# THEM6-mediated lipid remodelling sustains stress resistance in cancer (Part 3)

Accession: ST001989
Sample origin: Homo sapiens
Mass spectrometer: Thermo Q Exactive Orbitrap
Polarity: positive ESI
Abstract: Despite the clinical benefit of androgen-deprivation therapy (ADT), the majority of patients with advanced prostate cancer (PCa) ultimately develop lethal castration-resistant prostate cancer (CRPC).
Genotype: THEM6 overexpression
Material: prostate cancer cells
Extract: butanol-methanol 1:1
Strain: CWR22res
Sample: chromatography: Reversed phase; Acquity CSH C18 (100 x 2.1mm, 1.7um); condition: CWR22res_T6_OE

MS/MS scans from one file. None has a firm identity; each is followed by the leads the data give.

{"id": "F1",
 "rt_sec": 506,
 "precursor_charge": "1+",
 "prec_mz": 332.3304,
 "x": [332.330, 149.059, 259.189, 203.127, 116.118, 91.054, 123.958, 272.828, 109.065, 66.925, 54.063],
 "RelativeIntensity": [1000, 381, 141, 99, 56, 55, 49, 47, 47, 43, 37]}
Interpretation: Best ion formula, uncertain: C23H42N+.

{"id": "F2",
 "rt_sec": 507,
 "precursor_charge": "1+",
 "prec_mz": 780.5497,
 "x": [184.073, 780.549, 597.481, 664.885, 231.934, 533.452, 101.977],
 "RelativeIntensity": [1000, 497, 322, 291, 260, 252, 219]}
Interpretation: Best ion formula, uncertain: C42H80NNaO8P+. Confidence 0.66.
Peaks: 780.549 precursor | 533.452 C32H62NaO4+

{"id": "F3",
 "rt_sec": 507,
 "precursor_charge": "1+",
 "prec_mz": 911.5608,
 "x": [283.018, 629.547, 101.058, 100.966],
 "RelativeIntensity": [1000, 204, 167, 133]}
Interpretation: Ion C47H85NaO13P+, likely [M+Na]+ of C47H85O13P; structure open. Likely class: Glycerophospholipids. Confidence 0.81.
Peaks: 283.018 C6H13NaO9P+

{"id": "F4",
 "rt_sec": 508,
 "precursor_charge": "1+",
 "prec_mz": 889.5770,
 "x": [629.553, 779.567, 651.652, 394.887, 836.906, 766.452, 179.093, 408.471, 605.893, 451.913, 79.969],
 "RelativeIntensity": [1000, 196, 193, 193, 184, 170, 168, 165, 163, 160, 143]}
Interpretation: Best ion formula, uncertain: C47H86O13P+.

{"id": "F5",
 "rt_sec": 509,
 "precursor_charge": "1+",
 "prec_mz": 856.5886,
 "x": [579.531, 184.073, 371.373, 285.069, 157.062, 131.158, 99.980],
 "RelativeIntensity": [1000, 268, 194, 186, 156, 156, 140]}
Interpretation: Best ion formula, uncertain: C43H87NO13P+. Confidence 0.80.
Peaks: 579.531 C37H71O4+ | 184.073 C5H15NO4P+ | 157.062 C4H14O4P+

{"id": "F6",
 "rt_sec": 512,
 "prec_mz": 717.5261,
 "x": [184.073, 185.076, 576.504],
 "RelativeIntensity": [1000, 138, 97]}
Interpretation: Composition C39H75NO8P+; not identified further. Likely class: Glycerophospholipids. What was isolated is the M+1 isotope of that ion. Confidence 0.97.

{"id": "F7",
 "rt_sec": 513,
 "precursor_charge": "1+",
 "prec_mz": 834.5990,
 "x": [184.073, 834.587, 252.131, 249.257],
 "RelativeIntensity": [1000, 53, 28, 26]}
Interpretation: Ion C48H85NO8P+, likely [M+H]+ of C48H84NO8P; structure open. Likely class: Glycerophospholipids. Confidence 0.88.
Peaks: 184.073 C5H15NO4P+

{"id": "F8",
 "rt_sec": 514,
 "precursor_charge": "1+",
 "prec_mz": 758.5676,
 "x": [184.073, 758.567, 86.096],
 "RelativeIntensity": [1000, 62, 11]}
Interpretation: Best ion formula, uncertain: C42H81NO8P+. Likely class: Glycerophospholipids. Confidence 0.86.
Peaks: 758.567 precursor | 184.073 C5H15NO4P+

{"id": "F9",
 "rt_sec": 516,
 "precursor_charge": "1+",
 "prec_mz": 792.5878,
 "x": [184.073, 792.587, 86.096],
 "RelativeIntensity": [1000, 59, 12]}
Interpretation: Likely the lipid PC O-38:6 (C46H82NO7P, [M+H]+). This scan alone may not settle the call. Confidence 0.74.
Peaks: 792.587 precursor | 184.073 C5H15NO4P+

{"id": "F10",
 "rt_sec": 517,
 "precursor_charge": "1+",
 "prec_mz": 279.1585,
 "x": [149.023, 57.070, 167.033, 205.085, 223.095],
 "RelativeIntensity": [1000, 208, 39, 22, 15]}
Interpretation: [M+H]+ of C16H22O4; a weak lead is Dibutyl phthalate, CCCCOC(=O)c1ccccc1C(=O)OCCCC or something close to it. Likely class: Benzene and substituted derivatives. Confidence 0.52.
Peaks: 149.023 C8H5O3+ (loss of C8H18O) | 57.070 C4H9+
Possible structures for C16H22O4 [M+H]+ (probability): Dibutyl phthalate, CCCCOC(=O)c1ccccc1C(=O)OCCCC: 0.52 | Diisobutyl phthalate, CC(C)COC(=O)c1ccccc1C(=O)OCC(C)C: 0.15 | not listed: 0.33

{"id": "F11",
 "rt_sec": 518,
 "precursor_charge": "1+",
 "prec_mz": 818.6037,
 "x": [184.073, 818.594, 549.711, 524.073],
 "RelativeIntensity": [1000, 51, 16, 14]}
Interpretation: Best ion formula, uncertain: C48H85NO7P+. Likely class: Glycerophospholipids. Confidence 0.59.
Peaks: 818.594 precursor | 184.073 C5H15NO4P+

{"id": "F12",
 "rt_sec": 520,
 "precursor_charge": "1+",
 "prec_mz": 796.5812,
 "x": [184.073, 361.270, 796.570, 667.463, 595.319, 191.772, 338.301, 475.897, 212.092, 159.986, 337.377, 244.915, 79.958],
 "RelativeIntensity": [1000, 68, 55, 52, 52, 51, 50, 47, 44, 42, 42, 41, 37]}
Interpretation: Best ion formula, uncertain: C45H83NO8P+. This scan alone may not settle the call. Confidence 0.65.
Peaks: 184.073 C5H15NO4P+

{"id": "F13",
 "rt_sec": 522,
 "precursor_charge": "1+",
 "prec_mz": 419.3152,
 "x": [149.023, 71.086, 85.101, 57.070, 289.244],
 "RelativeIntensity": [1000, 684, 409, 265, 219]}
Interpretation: Ranked ion formulas (unconfirmed): C26H43O4+ (86% of fragment height). Under C26H43O4+: main product ions: 149.023 C8H5O3+, 85.101 C6H13+, 71.086 C5H11+, 57.070 C4H9+. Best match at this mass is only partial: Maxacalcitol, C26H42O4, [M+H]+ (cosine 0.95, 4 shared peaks).

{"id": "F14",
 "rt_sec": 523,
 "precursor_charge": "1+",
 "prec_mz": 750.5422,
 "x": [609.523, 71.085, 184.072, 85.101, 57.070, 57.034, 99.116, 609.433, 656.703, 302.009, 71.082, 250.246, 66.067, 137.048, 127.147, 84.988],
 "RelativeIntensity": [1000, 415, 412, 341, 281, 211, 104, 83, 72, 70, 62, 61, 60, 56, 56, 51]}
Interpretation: Best ion formula, uncertain: C43H77NO7P+. This scan alone may not settle the call. Confidence 0.85.
Peaks: 609.523 C41H69O3+ (loss of C2H8NO4P) | 184.072 C5H15NO4P+ | 127.147 C9H19+ | 99.116 C7H15+ | 85.101 C6H13+ | 71.085 C5H11+ | 57.070 C4H9+ | 57.034 C3H5O+

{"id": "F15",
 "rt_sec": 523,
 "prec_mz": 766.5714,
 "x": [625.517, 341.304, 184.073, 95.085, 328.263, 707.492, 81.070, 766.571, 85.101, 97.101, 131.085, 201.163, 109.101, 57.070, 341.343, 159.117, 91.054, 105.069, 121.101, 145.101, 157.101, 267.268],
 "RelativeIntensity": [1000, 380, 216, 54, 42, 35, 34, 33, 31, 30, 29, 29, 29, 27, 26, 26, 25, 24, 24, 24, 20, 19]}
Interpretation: Composition C44H81NO7P+; not identified further. Likely class: Glycerophospholipids. This scan alone may not settle the call. Confidence 0.90.
Peaks: 766.571 precursor | 341.304 C21H41O3+ | 328.263 C22H34NO+ | 184.073 C5H15NO4P+ | 95.085 C7H11+

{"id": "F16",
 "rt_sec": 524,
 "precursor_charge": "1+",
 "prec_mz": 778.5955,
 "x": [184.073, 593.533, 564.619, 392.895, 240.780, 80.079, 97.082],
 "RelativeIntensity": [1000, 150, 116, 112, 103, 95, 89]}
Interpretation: Tentatively the lipid PS O-36:0 (C42H84NO9P, [M+H]+). Confidence 0.55.
Peaks: 184.073 C5H15NO4P+

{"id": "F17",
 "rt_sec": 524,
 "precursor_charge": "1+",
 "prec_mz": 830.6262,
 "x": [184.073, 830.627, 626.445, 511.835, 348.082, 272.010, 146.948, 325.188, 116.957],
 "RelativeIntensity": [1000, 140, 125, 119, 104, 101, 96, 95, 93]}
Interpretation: Likely the lipid PC 38:2;O (C46H88NO9P, [M+H]+). Confidence 0.77.
Peaks: 830.627 precursor | 348.082 C13H19NO8P+ | 184.073 C5H15NO4P+ | 146.948 C3O5P+

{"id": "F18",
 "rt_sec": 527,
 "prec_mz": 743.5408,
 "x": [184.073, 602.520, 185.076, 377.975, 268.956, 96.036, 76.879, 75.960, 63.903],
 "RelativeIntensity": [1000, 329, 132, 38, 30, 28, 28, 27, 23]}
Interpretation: Composition C41H77NO8P+; not identified further. What was isolated is the M+1 isotope of that ion. Confidence 0.95.

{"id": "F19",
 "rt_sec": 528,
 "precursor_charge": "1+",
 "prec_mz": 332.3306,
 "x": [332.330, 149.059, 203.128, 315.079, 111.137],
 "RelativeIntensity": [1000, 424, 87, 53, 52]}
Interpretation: Best ion formula, uncertain: C23H42N+.

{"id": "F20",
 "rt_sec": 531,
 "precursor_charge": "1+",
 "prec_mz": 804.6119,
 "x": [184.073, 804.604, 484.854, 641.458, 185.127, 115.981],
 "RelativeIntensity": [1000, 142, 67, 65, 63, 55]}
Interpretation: Likely the lipid PC O-36:2;O2 (C44H86NO9P, [M+H]+). Confidence 0.72.
Peaks: 804.604 precursor | 184.073 C5H15NO4P+

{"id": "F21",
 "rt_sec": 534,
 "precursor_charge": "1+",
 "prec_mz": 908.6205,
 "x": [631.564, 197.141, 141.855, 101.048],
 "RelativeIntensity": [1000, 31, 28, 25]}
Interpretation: Ion C47H91NO13P+, likely [M+NH4]+ of C47H87O13P; structure open. Confidence 0.81.
Peaks: 631.564 C41H75O4+

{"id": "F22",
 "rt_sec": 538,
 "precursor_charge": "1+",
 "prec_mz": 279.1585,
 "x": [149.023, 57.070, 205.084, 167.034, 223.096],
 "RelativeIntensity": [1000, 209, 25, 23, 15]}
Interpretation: [M+H]+ of C16H22O4; a weak lead is Dibutyl phthalate, CCCCOC(=O)c1ccccc1C(=O)OCCCC or something close to it. Likely class: Benzene and substituted derivatives. Confidence 0.52.
Peaks: 149.023 C8H5O3+ (loss of C8H18O) | 57.070 C4H9+
Possible structures for C16H22O4 [M+H]+ (probability): Dibutyl phthalate, CCCCOC(=O)c1ccccc1C(=O)OCCCC: 0.52 | Diisobutyl phthalate, CC(C)COC(=O)c1ccccc1C(=O)OCC(C)C: 0.15 | not listed: 0.33
